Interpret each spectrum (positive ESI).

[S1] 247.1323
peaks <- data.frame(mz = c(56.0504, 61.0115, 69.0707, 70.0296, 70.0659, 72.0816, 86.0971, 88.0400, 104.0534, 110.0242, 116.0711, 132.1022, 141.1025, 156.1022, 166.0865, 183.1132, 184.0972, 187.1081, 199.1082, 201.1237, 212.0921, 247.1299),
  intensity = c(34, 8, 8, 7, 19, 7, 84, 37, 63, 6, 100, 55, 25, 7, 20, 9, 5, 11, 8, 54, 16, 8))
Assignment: Low-mass fragments fit 141.1025 C7H13N2O+, 86.0971 C5H12N+. No formula scored well. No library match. Observed at 66 s.

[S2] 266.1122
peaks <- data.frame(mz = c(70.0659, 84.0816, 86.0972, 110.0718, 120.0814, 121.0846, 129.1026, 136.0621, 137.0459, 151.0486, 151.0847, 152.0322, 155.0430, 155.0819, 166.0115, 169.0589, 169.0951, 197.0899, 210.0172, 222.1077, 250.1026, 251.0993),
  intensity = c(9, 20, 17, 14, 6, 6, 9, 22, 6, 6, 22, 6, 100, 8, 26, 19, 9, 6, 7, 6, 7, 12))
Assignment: Likely formula C10H17N3O4 ([M+Na]+, ion C10H17N3NaO4+). Another ion of the same compound would help confirm this. Estimated probability 0.76. Observed at 42 s.
Annotated peaks: m/z 70.0659 C4H8N+; m/z 84.0816 C5H10N+; m/z 86.0972 C5H12N+; m/z 110.0718 C5H8N3+; m/z 120.0814 C8H10N+; m/z 129.1026 C6H13N2O+; m/z 151.0486 C5H8N2NaO2+; m/z 151.0847 C6H12N2NaO+; m/z 152.0322 C5H7NNaO3+; m/z 155.0430 C4H8N2NaO3+; m/z 155.0819 C7H11N2O2+; m/z 166.0115 C5H5NNaO4+; m/z 169.0589 C5H10N2NaO3+ (C5H7NO lost); m/z 169.0951 C6H14N2NaO2+ (C4H3NO2 lost); m/z 197.0899 C7H14N2NaO3+ (C3H3NO lost)

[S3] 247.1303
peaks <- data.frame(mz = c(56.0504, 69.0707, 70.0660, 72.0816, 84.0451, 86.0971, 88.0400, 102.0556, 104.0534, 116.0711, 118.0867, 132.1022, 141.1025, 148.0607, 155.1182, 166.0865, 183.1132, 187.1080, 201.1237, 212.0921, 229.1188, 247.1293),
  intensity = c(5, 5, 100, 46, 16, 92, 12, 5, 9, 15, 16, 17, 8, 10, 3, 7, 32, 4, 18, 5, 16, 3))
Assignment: [M+H]+ of C10H18N2O5; a weak lead is H-glu-val-oh, CC(C)C(NC(=O)C(N)CCC(=O)O)C(=O)O or something close to it. Class: Carboxylic acids and derivatives. Estimated probability 0.52. Observed at 52 s.
Annotated peaks: m/z 56.0504 C3H6N+; m/z 69.0707 C5H9+; m/z 70.0660 C4H8N+; m/z 72.0816 C4H10N+; m/z 84.0451 C4H6NO+; m/z 86.0971 C5H12N+; m/z 88.0400 C3H6NO2+; m/z 102.0556 C4H8NO2+; m/z 116.0711 C5H10NO2+; m/z 118.0867 C5H12NO2+; m/z 132.1022 C6H14NO2+; m/z 141.1025 C7H13N2O+; m/z 148.0607 C5H10NO4+ (C5H9NO lost); m/z 166.0865 C9H12NO2+ (CH7NO3 lost); m/z 183.1132 C9H15N2O2+ (CH2O2 + H2O lost); m/z 201.1237 C9H17N2O3+ (CH2O2 lost); m/z 212.0921 C10H14NO4+ (H2O + NH3 lost); m/z 229.1188 C10H17N2O4+ (H2O lost); m/z 247.1293 C10H19N2O5+ (precursor)
Ranked candidates for C10H18N2O5 [M+H]+: H-glu-val-oh, CC(C)C(NC(=O)C(N)CCC(=O)O)C(=O)O: 0.42; gamma-glutamylvaline, CC(C)C(NC(=O)CCC(N)C(=O)O)C(=O)O: 0.11; not listed: 0.47

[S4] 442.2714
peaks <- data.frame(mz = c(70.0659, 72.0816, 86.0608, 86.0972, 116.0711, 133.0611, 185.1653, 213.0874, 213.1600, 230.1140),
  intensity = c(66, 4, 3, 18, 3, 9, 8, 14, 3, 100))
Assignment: Tentative composition C25H36N3O4+. The call may need more than this one scan. Estimated probability 0.59. Observed at 68 s.
Annotated peaks: m/z 70.0659 C4H8N+; m/z 72.0816 C4H10N+; m/z 86.0972 C5H12N+; m/z 133.0611 C4H9N2O3+; m/z 185.1653 C10H21N2O+; m/z 213.0874 C9H13N2O4+; m/z 230.1140 C9H16N3O4+

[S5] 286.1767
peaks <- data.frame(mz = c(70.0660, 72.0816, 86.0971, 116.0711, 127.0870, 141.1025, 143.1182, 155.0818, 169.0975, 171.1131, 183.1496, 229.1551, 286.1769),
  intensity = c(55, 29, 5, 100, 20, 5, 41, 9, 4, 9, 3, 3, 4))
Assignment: [M+H]+ of C13H23N3O4; a weak lead is Ala-Val-Pro, CC(N)C(=O)NC(C(=O)N1CCCC1C(=O)O)C(C)C or something close to it. Class: Carboxylic acids and derivatives. Estimated probability 0.51. Observed at 60 s.
Annotated peaks: m/z 70.0660 C4H8N+; m/z 72.0816 C4H10N+; m/z 86.0971 C5H12N+; m/z 116.0711 C5H10NO2+; m/z 127.0870 C6H11N2O+; m/z 141.1025 C7H13N2O+; m/z 143.1182 C7H15N2O+; m/z 155.0818 C7H11N2O2+; m/z 169.0975 C8H13N2O2+; m/z 171.1131 C8H15N2O2+; m/z 286.1769 C13H24N3O4+ (precursor)
Ranked candidates for C13H23N3O4 [M+H]+: Ala-Val-Pro, CC(N)C(=O)NC(C(=O)N1CCCC1C(=O)O)C(C)C: 0.51; Val-Ala-Pro, CC(NC(=O)C(N)C(C)C)C(=O)N1CCCC1C(=O)O: 0.04; CC(C)CC(N)C(=O)NCC(=O)N1CCCC1C(=O)O: 0.04; not listed: 0.41

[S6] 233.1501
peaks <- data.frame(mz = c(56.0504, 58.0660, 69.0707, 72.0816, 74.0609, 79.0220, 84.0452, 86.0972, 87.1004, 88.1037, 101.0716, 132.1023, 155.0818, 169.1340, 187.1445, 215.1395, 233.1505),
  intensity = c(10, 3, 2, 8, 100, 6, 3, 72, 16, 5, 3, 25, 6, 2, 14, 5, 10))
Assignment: Likely formula C10H20N2O4 ([M+H]+, ion C10H21N2O4+). Class: Carboxylic acids and derivatives. Estimated probability 0.97. Observed at 62 s.
Annotated peaks: m/z 56.0504 C3H6N+; m/z 72.0816 C4H10N+; m/z 74.0609 C3H8NO+; m/z 86.0972 C5H12N+; m/z 132.1023 C6H14NO2+; m/z 155.0818 C7H11N2O2+ (C3H10O2 lost); m/z 187.1445 C9H19N2O2+ (CH2O2 lost); m/z 215.1395 C10H19N2O3+ (H2O lost); m/z 233.1505 C10H21N2O4+ (precursor)
Ranked candidates for C10H20N2O4 [M+H]+: Threonylleucine, CC(C)CC(NC(=O)C(N)C(C)O)C(=O)O: 0.30; Thr-Ile, CCC(C)C(NC(=O)C(N)C(C)O)C(=O)O: 0.10; not listed: 0.60

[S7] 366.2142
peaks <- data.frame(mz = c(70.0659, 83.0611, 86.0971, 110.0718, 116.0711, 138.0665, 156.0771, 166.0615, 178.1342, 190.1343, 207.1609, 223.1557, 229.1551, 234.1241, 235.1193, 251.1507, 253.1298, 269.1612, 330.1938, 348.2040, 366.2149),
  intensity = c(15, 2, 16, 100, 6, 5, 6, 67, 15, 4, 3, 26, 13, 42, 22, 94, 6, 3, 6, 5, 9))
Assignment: [M+H]+ of C17H27N5O4; a weak lead is CC(C)CC(N)C(=O)NC(Cc1cnc[nH]1)C(=O)N1CCCC1C(=O)O or something close to it. Estimated probability 0.53. Observed at 51 s.
Annotated peaks: m/z 70.0659 C4H8N+; m/z 86.0971 C5H12N+; m/z 110.0718 C5H8N3+; m/z 116.0711 C5H10NO2+; m/z 138.0665 C6H8N3O+; m/z 156.0771 C6H10N3O2+; m/z 166.0615 C7H8N3O2+; m/z 178.1342 C10H16N3+; m/z 223.1557 C11H19N4O+; m/z 229.1551 C11H21N2O3+; m/z 234.1241 C12H16N3O2+; m/z 235.1193 C11H15N4O2+; m/z 251.1507 C12H19N4O2+; m/z 253.1298 C11H17N4O3+; m/z 330.1938 C17H24N5O2+ (2 H2O lost); m/z 348.2040 C17H26N5O3+ (H2O lost); m/z 366.2149 C17H28N5O4+ (precursor)
Ranked candidates for C17H27N5O4 [M+H]+: CC(C)CC(N)C(=O)NC(Cc1cnc[nH]1)C(=O)N1CCCC1C(=O)O: 0.39; CCC(C)C(N)C(=O)NC(Cc1cnc[nH]1)C(=O)N1CCCC1C(=O)O: 0.17; not listed: 0.44

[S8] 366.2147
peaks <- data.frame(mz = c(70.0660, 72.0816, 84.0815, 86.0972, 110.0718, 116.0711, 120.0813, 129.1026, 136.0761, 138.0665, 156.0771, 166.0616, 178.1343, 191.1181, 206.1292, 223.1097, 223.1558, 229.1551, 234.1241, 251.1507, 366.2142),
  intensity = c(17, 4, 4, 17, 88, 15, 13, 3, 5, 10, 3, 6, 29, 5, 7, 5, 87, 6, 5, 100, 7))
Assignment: Likely formula C17H27N5O4 ([M+H]+, ion C17H28N5O4+). Class: Carboxylic acids and derivatives. Estimated probability 1.00. Observed at 72 s.
Annotated peaks: m/z 70.0660 C4H8N+; m/z 86.0972 C5H12N+; m/z 110.0718 C5H8N3+; m/z 116.0711 C5H10NO2+; m/z 120.0813 C8H10N+; m/z 136.0761 C8H10NO+; m/z 138.0665 C6H8N3O+; m/z 166.0616 C7H8N3O2+; m/z 178.1343 C10H16N3+; m/z 191.1181 C11H15N2O+; m/z 206.1292 C11H16N3O+; m/z 223.1558 C11H19N4O+; m/z 229.1551 C11H21N2O3+; m/z 234.1241 C12H16N3O2+; m/z 251.1507 C12H19N4O2+; m/z 366.2142 C17H28N5O4+ (precursor)
Ranked candidates for C17H27N5O4 [M+H]+: CCC(C)C(NC(=O)C(N)Cc1cnc[nH]1)C(=O)N1CCCC1C(=O)O: 0.17; CC(C)CC(NC(=O)C(N)Cc1cnc[nH]1)C(=O)N1CCCC1C(=O)O: 0.16; not listed: 0.67

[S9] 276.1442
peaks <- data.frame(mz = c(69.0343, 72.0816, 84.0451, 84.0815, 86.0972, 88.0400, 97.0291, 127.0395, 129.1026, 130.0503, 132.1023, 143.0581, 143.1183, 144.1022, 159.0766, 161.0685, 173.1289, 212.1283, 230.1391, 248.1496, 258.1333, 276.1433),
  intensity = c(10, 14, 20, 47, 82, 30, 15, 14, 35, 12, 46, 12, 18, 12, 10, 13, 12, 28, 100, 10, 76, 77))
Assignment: Neutral losses: H2O to 258.1333, CH2O2 to 230.1391, CH2O2 + H2O to 212.1283, C5H8O4 to 144.1022. Low-mass fragments fit 173.1289 C8H17N2O2+, 144.1022 C7H14NO2+, 143.1183 C7H15N2O+, 132.1023 C6H14NO2+, 130.0503 C5H8NO3+, 129.1026 C6H13N2O+, 127.0395 C6H7O3+, 97.0291 C5H5O2+, 88.0400 C3H6NO2+, 86.0972 C5H12N+, 84.0815 C5H10N+, 84.0451 C4H6NO+. No formula scored well. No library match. Observed at 46 s.

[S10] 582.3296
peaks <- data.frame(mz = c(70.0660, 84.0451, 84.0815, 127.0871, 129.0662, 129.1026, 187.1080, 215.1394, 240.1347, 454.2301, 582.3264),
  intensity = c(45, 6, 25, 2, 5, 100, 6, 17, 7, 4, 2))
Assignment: Low-mass fragments fit 129.1026 C6H13N2O+, 129.0662 C5H9N2O2+, 84.0815 C5H10N+, 84.0451 C4H6NO+. No formula scored well. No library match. Observed at 65 s.

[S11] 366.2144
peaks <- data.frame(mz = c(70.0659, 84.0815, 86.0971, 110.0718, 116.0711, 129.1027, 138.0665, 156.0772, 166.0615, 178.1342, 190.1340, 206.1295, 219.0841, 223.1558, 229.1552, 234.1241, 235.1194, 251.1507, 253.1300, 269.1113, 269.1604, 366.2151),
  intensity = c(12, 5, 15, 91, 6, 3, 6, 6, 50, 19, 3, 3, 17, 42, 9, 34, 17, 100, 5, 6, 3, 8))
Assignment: [M+H]+ of C17H27N5O4; a weak lead is CC(C)CC(N)C(=O)NC(Cc1cnc[nH]1)C(=O)N1CCCC1C(=O)O or something close to it. Estimated probability 0.53. Observed at 41 s.
Annotated peaks: m/z 70.0659 C4H8N+; m/z 84.0815 C5H10N+; m/z 86.0971 C5H12N+; m/z 110.0718 C5H8N3+; m/z 116.0711 C5H10NO2+; m/z 138.0665 C6H8N3O+; m/z 156.0772 C6H10N3O2+; m/z 166.0615 C7H8N3O2+; m/z 178.1342 C10H16N3+; m/z 223.1558 C11H19N4O+; m/z 229.1552 C11H21N2O3+; m/z 234.1241 C12H16N3O2+; m/z 235.1194 C11H15N4O2+; m/z 251.1507 C12H19N4O2+; m/z 253.1300 C11H17N4O3+; m/z 366.2151 C17H28N5O4+ (precursor)
Ranked candidates for C17H27N5O4 [M+H]+: CC(C)CC(N)C(=O)NC(Cc1cnc[nH]1)C(=O)N1CCCC1C(=O)O: 0.39; CCC(C)C(N)C(=O)NC(Cc1cnc[nH]1)C(=O)N1CCCC1C(=O)O: 0.17; not listed: 0.44

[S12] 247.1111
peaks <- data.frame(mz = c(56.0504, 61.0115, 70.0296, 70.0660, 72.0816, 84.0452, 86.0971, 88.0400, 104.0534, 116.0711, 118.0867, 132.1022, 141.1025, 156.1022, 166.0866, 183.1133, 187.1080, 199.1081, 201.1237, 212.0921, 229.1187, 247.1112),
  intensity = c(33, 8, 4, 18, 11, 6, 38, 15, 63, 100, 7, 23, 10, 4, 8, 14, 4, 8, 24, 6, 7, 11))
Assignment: [M+H]+ of C10H18N2O3S; probably Methionylproline, CSCCC(N)C(=O)N1CCCC1C(=O)O or a near isomer. Class: Carboxylic acids and derivatives. Estimated probability 0.74. Observed at 61 s.
Annotated peaks: m/z 56.0504 C3H6N+; m/z 61.0115 C2H5S+; m/z 70.0660 C4H8N+; m/z 72.0816 C4H10N+; m/z 84.0452 C4H6NO+; m/z 86.0971 C5H12N+; m/z 88.0400 C3H6NO2+; m/z 104.0534 C4H10NS+; m/z 116.0711 C5H10NO2+; m/z 118.0867 C5H12NO2+; m/z 132.1022 C6H14NO2+; m/z 141.1025 C7H13N2O+; m/z 166.0866 C9H12NO2+ (CH7NOS lost); m/z 183.1133 C9H15N2O2+ (CH4OS lost); m/z 187.1080 C8H15N2O3+ (C2H4S lost); m/z 199.1081 C9H15N2O3+ (CH4S lost); m/z 201.1237 C9H17N2O3+ (CH2S lost); m/z 247.1112 C10H19N2O3S+ (precursor)
Ranked candidates for C10H18N2O3S [M+H]+: Methionylproline, CSCCC(N)C(=O)N1CCCC1C(=O)O: 0.74; not listed: 0.26

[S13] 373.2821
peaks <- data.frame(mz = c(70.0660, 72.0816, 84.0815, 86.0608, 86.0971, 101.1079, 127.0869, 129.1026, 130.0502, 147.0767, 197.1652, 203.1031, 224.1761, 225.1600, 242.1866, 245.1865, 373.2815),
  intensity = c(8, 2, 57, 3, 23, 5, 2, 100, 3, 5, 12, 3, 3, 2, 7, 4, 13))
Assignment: [M+H]+ of C18H36N4O4; a weak lead is Leu-Lys-Leu, CC(C)CC(N)C(=O)NC(CCCCN)C(=O)NC(CC(C)C)C(=O)O or something close to it. Class: Polypeptides. Estimated probability 0.52. Observed at 69 s.
Annotated peaks: m/z 70.0660 C4H8N+; m/z 84.0815 C5H10N+; m/z 86.0971 C5H12N+; m/z 101.1079 C5H13N2+; m/z 129.1026 C6H13N2O+; m/z 147.0767 C5H11N2O3+; m/z 197.1652 C11H21N2O+; m/z 242.1866 C12H24N3O2+; m/z 373.2815 C18H37N4O4+ (precursor)

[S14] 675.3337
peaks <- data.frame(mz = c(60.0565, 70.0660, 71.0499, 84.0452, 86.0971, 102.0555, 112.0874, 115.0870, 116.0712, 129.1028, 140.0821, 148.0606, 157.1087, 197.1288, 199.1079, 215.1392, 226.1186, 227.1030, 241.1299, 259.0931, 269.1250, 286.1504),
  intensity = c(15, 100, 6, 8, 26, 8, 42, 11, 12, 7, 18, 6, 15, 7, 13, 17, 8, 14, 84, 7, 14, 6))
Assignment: [M+H]+ of C27H46N8O12; a weak lead is CC(C)CC(NC(=O)C(CCC(=O)O)NC(=O)C(N)CCCN=C(N)N)C(=O)NC(CCC(=O)O)C(=O)NC(CCC(=O)O)C(=O)O or something close to it. Class: Polypeptides. Estimated probability 0.50. Observed at 59 s.
Annotated peaks: m/z 70.0660 C4H8N+; m/z 71.0499 C4H7O+; m/z 84.0452 C4H6NO+; m/z 86.0971 C5H12N+; m/z 102.0555 C4H8NO2+; m/z 112.0874 C5H10N3+; m/z 115.0870 C5H11N2O+; m/z 116.0712 C5H10NO2+; m/z 129.1028 C6H13N2O+; m/z 140.0821 C6H10N3O+; m/z 148.0606 C5H10NO4+; m/z 157.1087 C6H13N4O+; m/z 197.1288 C10H17N2O2+; m/z 199.1079 C9H15N2O3+; m/z 215.1392 C10H19N2O3+; m/z 226.1186 C10H16N3O3+; m/z 227.1030 C10H15N2O4+; m/z 241.1299 C10H17N4O3+; m/z 259.0931 C10H15N2O6+; m/z 269.1250 C11H17N4O4+; m/z 286.1504 C10H24NO8+

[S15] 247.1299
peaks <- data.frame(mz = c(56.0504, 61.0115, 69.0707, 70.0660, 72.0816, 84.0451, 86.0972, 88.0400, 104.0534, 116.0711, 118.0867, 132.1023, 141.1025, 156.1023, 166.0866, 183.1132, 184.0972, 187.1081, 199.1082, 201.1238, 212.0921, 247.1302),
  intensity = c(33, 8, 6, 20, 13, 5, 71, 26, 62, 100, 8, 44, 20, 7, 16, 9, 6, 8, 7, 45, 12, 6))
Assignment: [M+H]+ of C10H18N2O5; a weak lead is Asp-Ile, CCC(C)C(NC(=O)C(N)CC(=O)O)C(=O)O or something close to it. Class: Carboxylic acids and derivatives. Estimated probability 0.63. Observed at 63 s.
Annotated peaks: m/z 56.0504 C3H6N+; m/z 69.0707 C5H9+; m/z 70.0660 C4H8N+; m/z 72.0816 C4H10N+; m/z 84.0451 C4H6NO+; m/z 86.0972 C5H12N+; m/z 88.0400 C3H6NO2+; m/z 116.0711 C5H10NO2+; m/z 118.0867 C5H12NO2+; m/z 132.1023 C6H14NO2+; m/z 141.1025 C7H13N2O+; m/z 156.1023 C8H14NO2+ (C2H5NO3 lost); m/z 166.0866 C9H12NO2+ (CH7NO3 lost); m/z 183.1132 C9H15N2O2+ (CH2O2 + H2O lost); m/z 184.0972 C9H14NO3+ (CH5NO2 lost); m/z 187.1081 C8H15N2O3+ (C2H4O2 lost); m/z 199.1082 C9H15N2O3+ (CH4O2 lost); m/z 201.1238 C9H17N2O3+ (CH2O2 lost); m/z 212.0921 C10H14NO4+ (H2O + NH3 lost); m/z 247.1302 C10H19N2O5+ (precursor)
Ranked candidates for C10H18N2O5 [M+H]+: Asp-Ile, CCC(C)C(NC(=O)C(N)CC(=O)O)C(=O)O: 0.63; aspartylleucine, CC(C)CC(NC(=O)C(N)CC(=O)O)C(=O)O: 0.11; not listed: 0.26

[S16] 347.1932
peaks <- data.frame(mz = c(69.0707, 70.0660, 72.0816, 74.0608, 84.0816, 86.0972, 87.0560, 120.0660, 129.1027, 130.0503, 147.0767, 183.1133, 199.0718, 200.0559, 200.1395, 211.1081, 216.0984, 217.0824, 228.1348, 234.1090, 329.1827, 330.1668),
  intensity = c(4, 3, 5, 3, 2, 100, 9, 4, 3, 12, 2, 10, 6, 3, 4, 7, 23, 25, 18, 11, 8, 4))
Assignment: [M+H]+ of C14H26N4O6; a weak lead is Ile-Asn-Thr, CCC(C)C(N)C(=O)NC(CC(N)=O)C(=O)NC(C(=O)O)C(C)O or something close to it. Class: Polypeptides. Estimated probability 0.52. Observed at 55 s.
Annotated peaks: m/z 69.0707 C5H9+; m/z 72.0816 C4H10N+; m/z 86.0972 C5H12N+; m/z 87.0560 C3H7N2O+; m/z 130.0503 C5H8NO3+; m/z 183.1133 C9H15N2O2+; m/z 199.0718 C8H11N2O4+; m/z 200.1395 C9H18N3O2+; m/z 211.1081 C10H15N2O3+; m/z 216.0984 C8H14N3O4+; m/z 217.0824 C8H13N2O5+; m/z 228.1348 C10H18N3O3+; m/z 234.1090 C8H16N3O5+; m/z 329.1827 C14H25N4O5+ (H2O lost); m/z 330.1668 C14H24N3O6+ (NH3 lost)
Ranked candidates for C14H26N4O6 [M+H]+: Ile-Asn-Thr, CCC(C)C(N)C(=O)NC(CC(N)=O)C(=O)NC(C(=O)O)C(C)O: 0.42; Leu-Asn-Thr, CC(C)CC(N)C(=O)NC(CC(N)=O)C(=O)NC(C(=O)O)C(C)O: 0.07; not listed: 0.51

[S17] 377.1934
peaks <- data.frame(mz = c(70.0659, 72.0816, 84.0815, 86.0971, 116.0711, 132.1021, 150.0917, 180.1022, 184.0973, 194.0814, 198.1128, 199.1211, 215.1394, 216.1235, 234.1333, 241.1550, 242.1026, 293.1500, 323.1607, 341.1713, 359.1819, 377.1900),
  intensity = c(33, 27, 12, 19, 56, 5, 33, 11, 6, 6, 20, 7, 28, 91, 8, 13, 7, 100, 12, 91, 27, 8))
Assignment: Likely formula C16H28N2O8 ([M+H]+, ion C16H29N2O8+). Class: Carboxylic acids and derivatives. Estimated probability 0.90. Observed at 67 s.
Annotated peaks: m/z 70.0659 C4H8N+; m/z 72.0816 C4H10N+; m/z 84.0815 C5H10N+; m/z 86.0971 C5H12N+; m/z 116.0711 C5H10NO2+; m/z 132.1021 C6H14NO2+; m/z 150.0917 C9H12NO+; m/z 180.1022 C10H14NO2+; m/z 184.0973 C9H14NO3+; m/z 194.0814 C10H12NO3+; m/z 198.1128 C10H16NO3+; m/z 215.1394 C10H19N2O3+; m/z 216.1235 C10H18NO4+; m/z 241.1550 C12H21N2O3+; m/z 242.1026 C11H16NO5+; m/z 293.1500 C15H21N2O4+ (CH8O4 lost); m/z 323.1607 C16H23N2O5+ (3 H2O lost); m/z 341.1713 C16H25N2O6+ (2 H2O lost); m/z 359.1819 C16H27N2O7+ (H2O lost); m/z 377.1900 C16H29N2O8+ (precursor)
Ranked candidates for C16H28N2O8 [M+H]+: CC(C)C(NCC(=O)C(O)C(O)C(O)CO)C(=O)N1CCCC1C(=O)O (in silico): 0.09; CC(C)C(NCC1(O)OC(CO)C(O)C1O)C(=O)N1CCCC1C(=O)O (in silico): 0.05; not listed: 0.86

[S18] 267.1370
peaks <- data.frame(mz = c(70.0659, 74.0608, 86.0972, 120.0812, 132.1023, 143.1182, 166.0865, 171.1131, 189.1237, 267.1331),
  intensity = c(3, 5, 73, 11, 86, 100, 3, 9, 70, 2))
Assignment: Tentative composition C13H19N2O4+. Estimated probability 0.63. Observed at 59 s.
Annotated peaks: m/z 74.0608 C3H8NO+; m/z 86.0972 C5H12N+; m/z 120.0812 C8H10N+; m/z 132.1023 C6H14NO2+; m/z 143.1182 C7H15N2O+; m/z 171.1131 C8H15N2O2+ (C5H4O2 lost); m/z 267.1331 C13H19N2O4+ (precursor)

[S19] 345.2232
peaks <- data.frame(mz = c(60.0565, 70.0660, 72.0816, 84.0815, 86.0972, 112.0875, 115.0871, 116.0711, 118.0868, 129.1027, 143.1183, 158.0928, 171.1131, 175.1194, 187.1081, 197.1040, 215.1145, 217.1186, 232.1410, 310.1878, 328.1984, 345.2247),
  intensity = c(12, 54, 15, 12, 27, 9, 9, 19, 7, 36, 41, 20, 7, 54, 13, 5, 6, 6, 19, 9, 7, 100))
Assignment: Low-mass fragments fit 158.0928 C6H12N3O2+, 143.1183 C7H15N2O+, 129.1027 C6H13N2O+, 118.0868 C5H12NO2+, 116.0711 C5H10NO2+, 115.0871 C5H11N2O+, 112.0875 C5H10N3+, 86.0972 C5H12N+, 84.0815 C5H10N+. No formula scored well. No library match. Observed at 43 s.

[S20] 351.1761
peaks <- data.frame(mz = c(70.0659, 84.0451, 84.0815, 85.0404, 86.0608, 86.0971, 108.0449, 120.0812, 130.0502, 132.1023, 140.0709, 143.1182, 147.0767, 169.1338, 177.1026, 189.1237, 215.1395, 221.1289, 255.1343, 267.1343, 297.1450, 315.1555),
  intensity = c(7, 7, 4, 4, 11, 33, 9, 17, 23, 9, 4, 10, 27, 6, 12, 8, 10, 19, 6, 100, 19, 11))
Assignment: Tentative composition C14H27N2O8+. Estimated probability 0.52. Observed at 61 s.
Annotated peaks: m/z 70.0659 C4H8N+; m/z 84.0451 C4H6NO+; m/z 84.0815 C5H10N+; m/z 86.0608 C4H8NO+; m/z 86.0971 C5H12N+; m/z 108.0449 C6H6NO+; m/z 120.0812 C8H10N+; m/z 130.0502 C5H8NO3+; m/z 132.1023 C6H14NO2+; m/z 140.0709 C7H10NO2+; m/z 143.1182 C7H15N2O+; m/z 147.0767 C5H11N2O3+; m/z 169.1338 C9H17N2O+; m/z 177.1026 C10H13N2O+; m/z 189.1237 C8H17N2O3+; m/z 215.1395 C10H19N2O3+; m/z 221.1289 C12H17N2O2+; m/z 255.1343 C12H19N2O4+ (C2H8O4 lost); m/z 267.1343 C13H19N2O4+ (CH8O4 lost); m/z 297.1450 C14H21N2O5+ (3 H2O lost); m/z 315.1555 C14H23N2O6+ (2 H2O lost)

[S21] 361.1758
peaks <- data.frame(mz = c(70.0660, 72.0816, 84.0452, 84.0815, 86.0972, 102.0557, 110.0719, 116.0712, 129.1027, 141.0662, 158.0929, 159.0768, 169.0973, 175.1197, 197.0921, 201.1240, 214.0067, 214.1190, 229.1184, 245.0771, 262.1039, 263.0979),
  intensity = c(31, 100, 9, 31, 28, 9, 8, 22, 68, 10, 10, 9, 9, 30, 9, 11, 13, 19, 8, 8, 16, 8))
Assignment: Low-mass fragments fit 169.0973 C8H13N2O2+, 159.0768 C6H11N2O3+, 158.0929 C6H12N3O2+, 141.0662 C6H9N2O2+, 129.1027 C6H13N2O+, 116.0712 C5H10NO2+, 110.0719 C5H8N3+, 102.0557 C4H8NO2+, 86.0972 C5H12N+, 84.0815 C5H10N+, 84.0452 C4H6NO+. No formula scored well. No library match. Observed at 40 s.

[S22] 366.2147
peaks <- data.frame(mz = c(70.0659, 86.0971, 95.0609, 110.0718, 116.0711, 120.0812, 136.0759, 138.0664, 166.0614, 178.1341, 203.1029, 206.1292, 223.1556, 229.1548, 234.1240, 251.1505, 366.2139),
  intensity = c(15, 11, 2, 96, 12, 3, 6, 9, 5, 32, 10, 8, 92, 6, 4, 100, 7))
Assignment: Likely formula C17H27N5O4 ([M+H]+, ion C17H28N5O4+). Class: Carboxylic acids and derivatives. Estimated probability 1.00. Observed at 67 s.
Annotated peaks: m/z 70.0659 C4H8N+; m/z 86.0971 C5H12N+; m/z 110.0718 C5H8N3+; m/z 116.0711 C5H10NO2+; m/z 136.0759 C8H10NO+; m/z 138.0664 C6H8N3O+; m/z 166.0614 C7H8N3O2+; m/z 178.1341 C10H16N3+; m/z 203.1029 C8H15N2O4+; m/z 206.1292 C11H16N3O+; m/z 223.1556 C11H19N4O+; m/z 229.1548 C11H21N2O3+; m/z 234.1240 C12H16N3O2+; m/z 251.1505 C12H19N4O2+; m/z 366.2139 C17H28N5O4+ (precursor)
Ranked candidates for C17H27N5O4 [M+H]+: CCC(C)C(NC(=O)C(N)Cc1cnc[nH]1)C(=O)N1CCCC1C(=O)O: 0.17; CC(C)CC(NC(=O)C(N)Cc1cnc[nH]1)C(=O)N1CCCC1C(=O)O: 0.16; not listed: 0.67

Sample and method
Organism or sample type: Bacteroides thetaiotaomicron
Mass spectrometer: Q Exactive
Extract: methanol-water 1:1
Strain: VPI-5482
Time: 18 h
Method: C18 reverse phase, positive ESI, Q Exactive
Treatment: no chemical mixture (control)
Dataset: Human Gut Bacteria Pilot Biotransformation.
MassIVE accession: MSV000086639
